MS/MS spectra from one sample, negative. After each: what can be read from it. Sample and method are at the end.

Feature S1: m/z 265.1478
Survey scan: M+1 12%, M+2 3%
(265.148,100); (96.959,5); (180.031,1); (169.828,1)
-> Tentative composition C12H25O4S-. Retention time: 699 s. Collision energy 25.

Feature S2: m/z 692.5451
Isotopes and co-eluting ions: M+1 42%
(112.985,100) = C2H2NaO4-; (301.237,3); (301.202,1); (559.217,1); (101.960,1); (275.058,1); (167.873,1); (256.286,1); (110.959,1); (106.940,1)
-> Tentative composition C39H75NNaO7-. Another ion of the same compound would help confirm this. Confidence 0.61. Retention time: 699 s. Collision energy 25.

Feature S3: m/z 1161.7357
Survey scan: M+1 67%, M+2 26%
(152.995,100) = C3H6O5P-; (1161.732,65) = C61H111O16P2- precursor; (433.236,39) = C21H38O7P-; (279.233,31) = C18H31O2-; (671.467,24) = C37H68O8P-; (78.958,23); (255.233,22) = C16H31O2-; (391.227,16) = C26H31O3-; (409.234,10); (407.221,10) = C19H36O7P-; (301.210,9); (253.217,8) = C16H29O2-; (415.226,8) = C21H36O6P-; (281.248,4) = C18H33O2-; (697.481,4) = C39H70O8P-; (171.004,4); (489.260,4); (144.912,4); (435.254,4)
-> Tentative composition C61H111O16P2-. Class: Glycerophospholipids. Confidence 0.59. Retention time: 700 s. Collision energy 25.

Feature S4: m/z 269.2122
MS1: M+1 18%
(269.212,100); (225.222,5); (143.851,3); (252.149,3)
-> Tentative composition C16H29O3-. Retention time: 703 s. Collision energy 25.

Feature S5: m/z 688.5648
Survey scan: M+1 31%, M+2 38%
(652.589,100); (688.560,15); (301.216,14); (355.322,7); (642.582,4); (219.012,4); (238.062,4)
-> Reads as inorganic or metal-containing ion. Confidence 0.80. Retention time: 710 s. Collision energy 25.

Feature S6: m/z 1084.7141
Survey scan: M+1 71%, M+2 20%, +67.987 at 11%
(112.985,100) = C2H2NaO4-; (970.717,36); (229.995,10); (678.479,9) = C35H68NO11-; (280.242,8)
-> Tentative composition C56H103NNaO17-. Another ion of the same compound would help confirm this. Confidence 0.56. Retention time: 712 s. Collision energy 25.

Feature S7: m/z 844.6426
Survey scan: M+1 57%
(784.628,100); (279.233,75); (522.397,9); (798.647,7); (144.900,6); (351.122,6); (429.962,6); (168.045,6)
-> Tentative composition C47H91NO9P-. Retention time: 714 s. Collision energy 25.

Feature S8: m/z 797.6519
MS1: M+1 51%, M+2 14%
(797.654,100) = C46H90N2O6P- precursor; (168.042,18) = C4H11NO4P-; (78.958,5)
-> Likely the lipid SM 41:2;O2 (C46H91N2O6P, [M-H]-). Confidence 0.88. Retention time: 715 s. Collision energy 25.

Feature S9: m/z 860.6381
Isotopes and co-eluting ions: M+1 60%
(800.654,100); (309.280,48) = C20H37O2-; (283.264,15) = C18H35O2-; (281.249,13) = C18H33O2-; (799.662,9); (168.042,8) = C4H11NO4P-; (798.659,6); (311.295,5) = C20H39O2-; (508.342,3); (78.958,3); (255.233,3); (88.962,3); (337.311,2); (88.957,2); (169.046,1); (170.047,1)
-> Tentative composition C47H91NO10P-. Confidence 0.79. Retention time: 717 s. Collision energy 25.

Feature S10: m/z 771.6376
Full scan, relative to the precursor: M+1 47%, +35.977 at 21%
(771.638,100) = C44H88N2O6P- precursor; (168.042,18) = C4H11NO4P-; (78.958,5); (192.903,1); (739.407,1); (192.926,1)
-> Likely the lipid SM 39:1;O2 (C44H89N2O6P, [M-H]-). Confidence 0.72. Retention time: 719 s. Collision energy 25.

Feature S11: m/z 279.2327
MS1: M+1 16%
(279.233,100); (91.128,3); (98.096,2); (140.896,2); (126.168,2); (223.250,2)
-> Tentative composition C18H31O2-. This scan alone may not settle the call. Retention time: 721 s. Collision energy 25.

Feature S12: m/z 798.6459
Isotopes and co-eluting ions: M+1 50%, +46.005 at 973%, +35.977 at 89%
(798.650,100) = C46H88NO9- precursor; (618.583,49) = C40H76NO3-; (101.023,28) = C4H5O3-; (89.023,25); (113.023,13) = C5H5O3-; (119.034,12) = C4H7O4-; (636.595,9) = C40H78NO4-; (179.055,7) = C6H11O6-; (168.042,6) = C8H8O4-•; (280.264,5) = C18H34NO-; (380.353,5) = C24H46NO2-; (143.034,4) = C6H7O4-; (355.321,4) = C22H43O3-; (309.316,4) = C21H41O-; (161.045,3) = C6H9O5-; (131.034,3) = C5H7O4-; (78.958,2); (85.028,2); (149.045,2); (308.259,2); (239.238,2); (87.008,1)
-> Likely the lipid HexCer 40:1;O3 (C46H89NO9, [M-H]-). Confidence 0.89. Retention time: 722 s. Collision energy 25.

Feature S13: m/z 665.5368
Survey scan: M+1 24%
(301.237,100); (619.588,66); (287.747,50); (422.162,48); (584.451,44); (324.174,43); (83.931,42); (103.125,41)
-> Tentative composition C40H73O7-. This scan alone may not settle the call. Much of the strong signal is not assigned to this ion. Retention time: 723 s. Collision energy 25.

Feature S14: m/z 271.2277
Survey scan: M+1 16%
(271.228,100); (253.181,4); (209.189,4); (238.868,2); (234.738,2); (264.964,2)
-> The ion is C16H31O3-. This scan alone may not settle the call. Retention time: 723 s. Collision energy 25.

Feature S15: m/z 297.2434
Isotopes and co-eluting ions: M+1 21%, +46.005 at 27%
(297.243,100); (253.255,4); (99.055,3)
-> The ion is C18H33O3-. This scan alone may not settle the call. Retention time: 725 s. Collision energy 25.

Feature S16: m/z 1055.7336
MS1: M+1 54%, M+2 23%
(279.233,100) = C18H31O2-; (303.233,64) = C20H31O2-; (1055.734,34) = C62H104O11P- precursor; (174.955,9); (301.238,5) = C17H33O4-; (259.243,4) = C19H31-; (301.205,3); (920.222,2); (152.996,2); (597.104,2); (170.837,2)
-> Ion C62H104O11P-, likely [M-H]- of C62H105O11P; structure open. Class: Glycerophospholipids. Confidence 0.96. Retention time: 726 s. Collision energy 25.
Chance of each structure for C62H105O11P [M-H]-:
  CCC=CCC=CCC=CCC=CCCCCCCC(=O)OC(COC(=O)CCCCCCCC=CCC=CCCCCC)COP(=O)(O)OCC(CO)OC(=O)CCCCCCCC=CCC=CCCCCC 0.30
  CCC=CCC=CCC=CCC=CCCCCCCC(=O)OCC(COP(=O)(O)OCC(CO)OC(=O)CCCCCCCC=CCC=CCCCCC)OC(=O)CCCCCCCC=CCC=CCCCCC 0.22
  other 0.48

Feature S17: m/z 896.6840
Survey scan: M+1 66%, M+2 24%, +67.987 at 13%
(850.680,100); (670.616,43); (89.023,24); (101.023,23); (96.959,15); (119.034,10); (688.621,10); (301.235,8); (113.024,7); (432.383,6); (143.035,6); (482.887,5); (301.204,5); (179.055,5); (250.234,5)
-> Tentative composition C51H94NO11-. Retention time: 727 s. Collision energy 25.

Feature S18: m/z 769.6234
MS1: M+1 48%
(769.623,100) = C44H86N2O6P- precursor; (140.011,18) = C2H7NO4P-; (78.958,6); (301.213,1); (737.404,1); (283.264,1); (89.097,1); (519.504,1)
-> Likely the lipid PE-Cer 42:2;O2 (C44H87N2O6P, [M-H]-). Confidence 0.84. Retention time: 728 s. Collision energy 25.

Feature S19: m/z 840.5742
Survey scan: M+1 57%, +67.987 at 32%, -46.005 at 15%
(309.280,100) = C20H37O2-; (772.585,66); (283.264,34) = C18H35O2-; (480.309,9) = C23H47NO7P-; (840.564,3) = C44H84NNaO10P- precursor; (301.207,3); (140.011,2); (746.972,2); (609.675,2); (620.934,2); (706.121,2); (158.975,2); (92.939,1)
-> Tentative composition C44H84NNaO10P-. Another ion of the same compound would help confirm this. Confidence 0.63. Retention time: 733 s. Collision energy 25.

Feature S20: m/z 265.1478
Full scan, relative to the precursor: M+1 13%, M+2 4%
(265.148,100) = C12H25O4S- precursor; (96.959,5) = HO4S-; (109.924,1); (129.049,1)
-> Tentative composition C12H25O4S-. Confidence 0.51. Retention time: 734 s. Collision energy 25.
Chance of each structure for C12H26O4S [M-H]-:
  Dodecyl sulfate, CCCCCCCCCCCCOS(=O)(=O)O 0.29
  other 0.71

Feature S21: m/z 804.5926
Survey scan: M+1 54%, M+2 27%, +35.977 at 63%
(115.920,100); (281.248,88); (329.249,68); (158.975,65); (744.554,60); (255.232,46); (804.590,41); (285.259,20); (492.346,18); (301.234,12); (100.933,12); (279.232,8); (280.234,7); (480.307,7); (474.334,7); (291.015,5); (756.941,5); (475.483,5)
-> Tentative composition C47H83NO7P-. This scan alone may not settle the call. Retention time: 736 s. Collision energy 25.

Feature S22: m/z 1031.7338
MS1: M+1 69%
(279.233,100) = C18H31O2-; (1031.734,19) = C60H104O11P- precursor; (301.229,1); (769.498,1)
-> [M-H]- of C60H105O11P; a weak lead is CCCCCC=CCC=CCCCCCCCC(=O)OCC(COP(=O)(O)OCC(CO)OC(=O)CCCCCCCC=CCC=CCCCCC)OC(=O)CCCCCCCC=CCC=CCCCCC or something close to it. Confidence 0.51. Retention time: 737 s. Collision energy 25.
Chance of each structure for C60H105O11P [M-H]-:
  CCC=CCC=CCC=CCC=CCCCCC(=O)OC(COC(=O)CCCCCCCC=CCC=CCCCCC)COP(=O)(O)OCC(CO)OC(=O)CCCCCCCCCCCCCCCCC 0.24
  CCC=CCC=CCC=CCC=CCCCCC(=O)OCC(COP(=O)(O)OCC(CO)OC(=O)CCCCCCCCCCCCCCCCC)OC(=O)CCCCCCCC=CCC=CCCCCC 0.07
  CCCCCC=CCC=CCCCCCCCC(=O)OCC(COP(=O)(O)OCC(CO)OC(=O)CCCCCCCC=CCC=CCCCCC)OC(=O)CCCCCCCC=CCC=CCCCCC 0.04
  other 0.65

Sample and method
Organism or sample type: Mus musculus
Mass spectrometer: Thermo Q Exactive Plus Orbitrap
Treatment: 24 h fasting then N-acetylcysteine
Method: negative mode, reversed phase C18
Genotype: wild type
Material: liver
Time: 3 h NAC
This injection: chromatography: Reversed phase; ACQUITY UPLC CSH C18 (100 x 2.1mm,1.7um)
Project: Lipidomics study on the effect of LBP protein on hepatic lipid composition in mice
